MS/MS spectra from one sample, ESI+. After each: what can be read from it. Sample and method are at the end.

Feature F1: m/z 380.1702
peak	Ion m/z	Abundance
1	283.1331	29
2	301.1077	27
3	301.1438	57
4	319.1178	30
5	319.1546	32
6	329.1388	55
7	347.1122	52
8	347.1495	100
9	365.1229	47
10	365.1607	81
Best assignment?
Ion formula C19H26NO7+; adduct and structure open. This ion alone may not settle the call. Estimated probability 0.91. Retention time: 4.6 min.
Peak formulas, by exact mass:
319.1546 = C18H23O5+ loss of CH3NO2
319.1178 = C17H19O6+ loss of C2H7NO
301.1438 = C18H21O4+ loss of CH5NO3
301.1077 = C17H17O5+ loss of C2H9NO2
283.1331 = C18H19O3+ loss of CH7NO4

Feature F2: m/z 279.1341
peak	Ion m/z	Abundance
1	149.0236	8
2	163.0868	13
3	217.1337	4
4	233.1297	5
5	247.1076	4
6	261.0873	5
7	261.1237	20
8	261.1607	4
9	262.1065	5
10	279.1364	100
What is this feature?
Neutral losses: NH3 to 262.1065, H2O to 261.1237, CH4O to 247.1076, CH2O2 to 233.1297. Tentative formulas, best first: C14H19N2O4+ (score 0.96, explains 54%). The first would be C14H18N2O4 as [M+H]+. If C14H19N2O4+: main product ions: 261.1237 C14H17N2O3+, 247.1076 C13H15N2O3+, 233.1297 C13H17N2O2+, 217.1337 C13H17N2O+, 163.0868 C9H11N2O+, 149.0236 C8H5O3+. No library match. Retention time: 2.5 min.

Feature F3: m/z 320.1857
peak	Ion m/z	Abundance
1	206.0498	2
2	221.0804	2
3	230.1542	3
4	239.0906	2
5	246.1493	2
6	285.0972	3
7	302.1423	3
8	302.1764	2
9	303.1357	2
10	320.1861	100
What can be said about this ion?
Tentative composition C18H26NO4+. Retention time: 2.4 min.

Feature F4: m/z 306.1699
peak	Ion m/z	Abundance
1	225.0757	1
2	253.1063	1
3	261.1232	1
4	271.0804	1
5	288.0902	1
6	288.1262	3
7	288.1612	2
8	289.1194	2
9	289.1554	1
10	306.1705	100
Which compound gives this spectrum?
Ion formula C17H24NO4+; adduct and structure open. A better scan would help confirm this. Retention time: 2.4 min.

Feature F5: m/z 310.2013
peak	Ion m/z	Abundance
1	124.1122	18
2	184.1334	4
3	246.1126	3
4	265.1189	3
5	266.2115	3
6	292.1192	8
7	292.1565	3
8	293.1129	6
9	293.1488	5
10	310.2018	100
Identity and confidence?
Tentative composition C17H28NO4+. Retention time: 2.7 min.

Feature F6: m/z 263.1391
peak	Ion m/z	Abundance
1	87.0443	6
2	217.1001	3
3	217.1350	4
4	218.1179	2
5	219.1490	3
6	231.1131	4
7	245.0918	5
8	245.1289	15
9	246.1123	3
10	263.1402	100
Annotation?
Tentative composition C14H19N2O3+. Estimated probability 0.90. Retention time: 2.6 min.
Peak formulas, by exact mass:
263.1402 = C14H19N2O3+ (precursor)
246.1123 = C14H16NO3+ loss of NH3
245.1289 = C14H17N2O2+ loss of H2O
231.1131 = C13H15N2O2+ loss of CH4O
219.1490 = C13H19N2O+ loss of CO2
218.1179 = C13H16NO2+ loss of CH3NO
87.0443 = C4H7O2+ loss of C10H12N2O

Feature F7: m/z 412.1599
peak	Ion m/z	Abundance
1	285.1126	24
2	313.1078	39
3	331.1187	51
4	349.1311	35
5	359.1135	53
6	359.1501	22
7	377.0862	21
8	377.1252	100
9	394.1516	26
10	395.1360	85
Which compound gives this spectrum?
C19H26NO9+; most likely C19H22O9 as [M+NH4]+. No structure assigned. Estimated probability 0.95. Retention time: 3.0 min.
Peak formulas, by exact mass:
359.1135 = C19H19O7+ loss of 2 H2O + NH3
331.1187 = C18H19O6+ loss of CH7NO3
313.1078 = C18H17O5+ loss of CH9NO4
285.1126 = C17H17O4+ loss of C2H9NO5

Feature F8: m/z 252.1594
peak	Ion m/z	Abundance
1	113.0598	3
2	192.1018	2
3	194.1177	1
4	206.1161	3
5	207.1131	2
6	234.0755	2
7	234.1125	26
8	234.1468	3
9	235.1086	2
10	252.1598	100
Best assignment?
Tentative composition C14H22NO3+. Retention time: 1.7 min.

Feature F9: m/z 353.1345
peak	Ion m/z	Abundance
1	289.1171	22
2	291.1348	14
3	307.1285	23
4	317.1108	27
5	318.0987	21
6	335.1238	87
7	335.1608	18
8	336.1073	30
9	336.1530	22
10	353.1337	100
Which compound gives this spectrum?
Tentative composition C16H21N2O7+. Estimated probability 0.60. Retention time: 2.3 min.
Peak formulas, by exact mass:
353.1337 = C16H21N2O7+ (precursor)
336.1073 = C16H18NO7+ loss of NH3
335.1238 = C16H19N2O6+ loss of H2O
307.1285 = C15H19N2O5+ loss of CH2O2
291.1348 = C15H19N2O4+ loss of CH2O3

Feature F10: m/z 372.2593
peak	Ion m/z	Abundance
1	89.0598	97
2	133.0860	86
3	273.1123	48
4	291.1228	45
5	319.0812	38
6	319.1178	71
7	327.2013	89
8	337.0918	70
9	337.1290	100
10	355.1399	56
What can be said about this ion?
Ion formula C16H38NO8+; adduct and structure open. A better scan would help confirm this. Much of the strong signal is not assigned to this ion. Retention time: 3.0 min.

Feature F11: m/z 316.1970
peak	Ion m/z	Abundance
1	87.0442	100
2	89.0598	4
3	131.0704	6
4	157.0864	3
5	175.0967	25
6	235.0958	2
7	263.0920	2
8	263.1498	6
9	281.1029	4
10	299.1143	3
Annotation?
Tentative composition C12H30NO8+. Estimated probability 0.66. Retention time: 2.5 min.
Peak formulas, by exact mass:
263.1498 = C12H23O6+ loss of 2 H2O + NH3
131.0704 = C6H11O3+ loss of C6H19NO5
87.0442 = C4H7O2+

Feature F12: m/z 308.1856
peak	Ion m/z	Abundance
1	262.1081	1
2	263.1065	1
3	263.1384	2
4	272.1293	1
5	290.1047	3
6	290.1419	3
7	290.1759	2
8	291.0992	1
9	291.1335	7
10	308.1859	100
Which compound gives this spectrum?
Tentative composition C17H26NO4+. This spectrum alone may not be enough to confirm it. Retention time: 2.5 min.

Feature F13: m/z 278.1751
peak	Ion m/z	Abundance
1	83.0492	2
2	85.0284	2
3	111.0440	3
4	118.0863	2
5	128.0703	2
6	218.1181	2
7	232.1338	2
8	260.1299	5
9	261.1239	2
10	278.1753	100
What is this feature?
Tentative composition C16H24NO3+. Estimated probability 0.89. Retention time: 1.6 min.
Peak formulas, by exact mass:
278.1753 = C16H24NO3+ (precursor)
232.1338 = C14H18NO2+ loss of C2H6O
218.1181 = C13H16NO2+ loss of C3H8O
128.0703 = C6H10NO2+ loss of C10H14O
118.0863 = C5H12NO2+ loss of C11H12O
111.0440 = C6H7O2+ loss of C10H17NO
85.0284 = C4H5O2+ loss of C12H19NO
83.0492 = C5H7O+ loss of C11H17NO2

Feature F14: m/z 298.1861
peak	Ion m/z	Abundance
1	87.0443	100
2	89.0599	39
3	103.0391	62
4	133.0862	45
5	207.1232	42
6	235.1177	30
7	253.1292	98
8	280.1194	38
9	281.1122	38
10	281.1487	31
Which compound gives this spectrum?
C12H28NO7+; most likely C12H24O7 as [M+NH4]+. No structure assigned. A better scan would help confirm this. Estimated probability 0.74. Retention time: 2.5 min.
Ranked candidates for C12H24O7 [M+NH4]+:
CCOC(=O)COCCOCCOCCOCCO, p=0.21
something else, p=0.79
Peak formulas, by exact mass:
253.1292 = C10H21O7+ loss of C2H7N
235.1177 = C10H19O6+ loss of C2H9NO
207.1232 = C9H19O5+ loss of C3H9NO2
133.0862 = C6H13O3+ loss of C6H15NO4
103.0391 = C4H7O3+ loss of C8H21NO4
89.0599 = C4H9O2+
87.0443 = C4H7O2+

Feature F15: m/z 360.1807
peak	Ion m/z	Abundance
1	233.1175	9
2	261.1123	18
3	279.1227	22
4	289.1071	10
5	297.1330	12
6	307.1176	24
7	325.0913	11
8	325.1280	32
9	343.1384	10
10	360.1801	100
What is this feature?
No confident formula. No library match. Retention time: 3.9 min.

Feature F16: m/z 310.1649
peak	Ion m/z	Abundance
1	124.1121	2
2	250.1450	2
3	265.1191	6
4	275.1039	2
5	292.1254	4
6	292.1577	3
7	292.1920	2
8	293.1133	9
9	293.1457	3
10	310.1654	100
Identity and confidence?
Ion formula C16H24NO5+; adduct and structure open. This ion alone may not settle the call. Retention time: 1.8 min.

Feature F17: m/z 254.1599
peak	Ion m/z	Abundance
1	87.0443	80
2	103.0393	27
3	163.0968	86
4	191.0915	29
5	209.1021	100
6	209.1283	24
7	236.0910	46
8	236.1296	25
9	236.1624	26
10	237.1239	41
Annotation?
C10H24NO6+; most likely C10H20O6 as [M+NH4]+. No structure assigned. Estimated probability 0.76. Retention time: 1.9 min.
Peak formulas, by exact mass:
209.1021 = C8H17O6+ loss of C2H7N
191.0915 = C8H15O5+ loss of C2H9NO
163.0968 = C7H15O4+ loss of C3H9NO2
103.0393 = C4H7O3+ loss of C6H17NO3
87.0443 = C4H7O2+ loss of C6H17NO4

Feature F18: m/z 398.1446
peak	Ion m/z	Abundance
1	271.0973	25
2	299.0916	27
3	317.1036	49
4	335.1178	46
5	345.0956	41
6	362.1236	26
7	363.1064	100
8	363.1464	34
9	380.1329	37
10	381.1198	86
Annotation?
Ion formula C18H24NO9+; adduct and structure open. Retention time: 2.4 min.

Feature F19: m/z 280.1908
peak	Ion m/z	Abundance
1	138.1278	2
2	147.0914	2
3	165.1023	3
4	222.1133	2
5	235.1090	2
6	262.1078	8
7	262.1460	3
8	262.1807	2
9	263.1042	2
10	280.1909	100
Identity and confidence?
Tentative composition C16H26NO3+. Retention time: 2.2 min.

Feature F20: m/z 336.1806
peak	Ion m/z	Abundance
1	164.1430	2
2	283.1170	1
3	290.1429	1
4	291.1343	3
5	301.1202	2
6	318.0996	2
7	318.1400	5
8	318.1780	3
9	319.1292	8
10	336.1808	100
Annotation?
Tentative composition C18H26NO5+. Retention time: 2.5 min.

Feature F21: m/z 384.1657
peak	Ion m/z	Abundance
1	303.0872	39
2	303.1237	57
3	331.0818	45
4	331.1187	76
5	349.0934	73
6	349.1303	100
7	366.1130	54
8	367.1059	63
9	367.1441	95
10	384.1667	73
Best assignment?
C18H26NO8+; most likely C18H22O8 as [M+NH4]+. No structure assigned. Retention time: 2.6 min.

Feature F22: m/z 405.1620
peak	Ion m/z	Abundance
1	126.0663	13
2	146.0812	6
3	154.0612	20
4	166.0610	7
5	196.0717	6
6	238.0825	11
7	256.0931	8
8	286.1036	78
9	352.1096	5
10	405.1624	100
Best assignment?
Low-mass fragments fit 166.0610 C7H8N3O2+, 154.0612 C6H8N3O2+, 146.0812 C6H12NO3+, 126.0663 C5H8N3O+. Tentative formulas, best first: C15H25N4O9+ (score 0.26, explains 78%). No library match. Retention time: 2.9 min.

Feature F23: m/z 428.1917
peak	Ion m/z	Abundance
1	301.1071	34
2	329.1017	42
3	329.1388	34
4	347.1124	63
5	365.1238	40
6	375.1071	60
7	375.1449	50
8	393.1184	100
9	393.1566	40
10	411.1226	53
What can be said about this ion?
C20H30NO9+; most likely C20H26O9 as [M+NH4]+. No structure assigned. Estimated probability 0.97. Retention time: 3.4 min.
Peak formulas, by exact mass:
375.1449 = C20H23O7+ loss of 2 H2O + NH3
365.1238 = C18H21O8+ loss of C2H9NO
347.1124 = C18H19O7+ loss of C2H11NO2
329.1388 = C19H21O5+ loss of CH9NO4
329.1017 = C18H17O6+ loss of C2H13NO3
301.1071 = C17H17O5+ loss of C3H13NO4

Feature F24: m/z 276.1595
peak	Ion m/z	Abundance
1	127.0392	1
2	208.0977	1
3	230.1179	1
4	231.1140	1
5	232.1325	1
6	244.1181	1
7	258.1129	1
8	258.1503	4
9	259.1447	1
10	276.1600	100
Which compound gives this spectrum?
Ion formula C16H22NO3+; adduct and structure open. Estimated probability 0.98. Retention time: 1.9 min.
Ranked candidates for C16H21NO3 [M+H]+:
Annotine, CC12CC34C5CCCN3CC=CC4(O)C1CC5OC2=O, p=0.16
O=C1CC2=C(CCCN3CCC4=CCC(O)CC423)CO1, p=0.12
Annotinine, CC1CC23C4CCCN2CC2OC2C13C1CC4OC1=O, p=0.10
CCCC12C3CCCN1C=CC(=O)C2C1CC3OC1=O, p=0.06
something else, p=0.56
Peak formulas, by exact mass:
276.1600 = C16H22NO3+ (precursor)
232.1325 = C14H18NO2+ loss of C2H4O
230.1179 = C14H16NO2+ loss of C2H6O
208.0977 = C11H14NO3+ loss of C5H8
127.0392 = C6H7O3+ loss of C10H15N

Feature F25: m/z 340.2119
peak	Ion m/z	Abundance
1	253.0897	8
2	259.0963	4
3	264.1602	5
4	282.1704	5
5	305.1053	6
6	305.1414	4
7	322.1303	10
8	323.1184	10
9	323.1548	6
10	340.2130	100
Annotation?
Tentative composition C18H30NO5+. This spectrum alone may not be enough to confirm it. Retention time: 3.2 min.

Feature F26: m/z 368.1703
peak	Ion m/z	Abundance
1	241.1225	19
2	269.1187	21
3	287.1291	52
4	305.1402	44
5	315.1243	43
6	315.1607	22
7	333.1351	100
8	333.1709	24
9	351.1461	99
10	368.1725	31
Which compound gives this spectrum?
C18H26NO7+; most likely C18H22O7 as [M+NH4]+. No structure assigned. Retention time: 4.6 min.

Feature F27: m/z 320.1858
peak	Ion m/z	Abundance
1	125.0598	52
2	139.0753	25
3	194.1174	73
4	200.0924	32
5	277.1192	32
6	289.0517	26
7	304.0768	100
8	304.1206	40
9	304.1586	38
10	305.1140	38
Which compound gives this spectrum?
Tentative composition C18H26NO4+. Much of the strong signal is not assigned to this ion. Retention time: 1.7 min.

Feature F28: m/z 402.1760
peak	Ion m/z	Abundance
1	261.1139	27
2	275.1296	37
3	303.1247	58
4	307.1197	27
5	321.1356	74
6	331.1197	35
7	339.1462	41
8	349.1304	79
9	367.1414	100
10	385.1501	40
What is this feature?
Ion formula C18H28NO9+; adduct and structure open. A better scan would help confirm this. Retention time: 4.3 min.

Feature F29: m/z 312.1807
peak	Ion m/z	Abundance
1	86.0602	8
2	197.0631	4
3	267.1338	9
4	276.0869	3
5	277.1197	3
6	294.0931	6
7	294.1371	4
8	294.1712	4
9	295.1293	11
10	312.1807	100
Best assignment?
Ion formula C16H26NO5+; adduct and structure open. This ion alone may not settle the call. Retention time: 1.9 min.

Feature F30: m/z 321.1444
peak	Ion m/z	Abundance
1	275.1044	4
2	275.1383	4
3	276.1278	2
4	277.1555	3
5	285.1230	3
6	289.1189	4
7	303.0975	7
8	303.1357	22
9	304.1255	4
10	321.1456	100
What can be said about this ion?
Tentative composition C16H21N2O5+. A better scan would help confirm this. Retention time: 2.4 min.

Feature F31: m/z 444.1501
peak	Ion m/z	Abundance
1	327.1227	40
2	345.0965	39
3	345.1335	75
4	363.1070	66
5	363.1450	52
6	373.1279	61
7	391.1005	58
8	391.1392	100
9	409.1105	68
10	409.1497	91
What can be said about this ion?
C19H26NO11+; most likely C19H22O11 as [M+NH4]+. No structure assigned. Retention time: 3.4 min.

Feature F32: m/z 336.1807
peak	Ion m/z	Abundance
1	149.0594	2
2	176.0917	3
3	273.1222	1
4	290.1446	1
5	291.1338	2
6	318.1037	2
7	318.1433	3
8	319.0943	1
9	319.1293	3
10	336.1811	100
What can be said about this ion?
Tentative composition C18H26NO5+. A better scan would help confirm this. Retention time: 1.7 min.

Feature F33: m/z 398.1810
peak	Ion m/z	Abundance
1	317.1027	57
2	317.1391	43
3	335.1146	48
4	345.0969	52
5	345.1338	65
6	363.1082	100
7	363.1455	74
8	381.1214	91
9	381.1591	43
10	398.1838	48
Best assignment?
C19H28NO8+; most likely C19H24O8 as [M+NH4]+. No structure assigned. Retention time: 3.1 min.

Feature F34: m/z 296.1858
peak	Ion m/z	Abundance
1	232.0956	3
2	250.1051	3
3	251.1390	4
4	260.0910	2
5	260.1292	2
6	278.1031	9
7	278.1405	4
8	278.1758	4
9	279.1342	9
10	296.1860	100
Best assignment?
Tentative composition C16H26NO4+. Retention time: 2.5 min.

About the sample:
Source given for the study: Ocean Environmental Samples
Instrument: Q Exactive
Method: Q Exactive
Project: 220420 EcoHABMBARI0421 EnvMetabOrbi
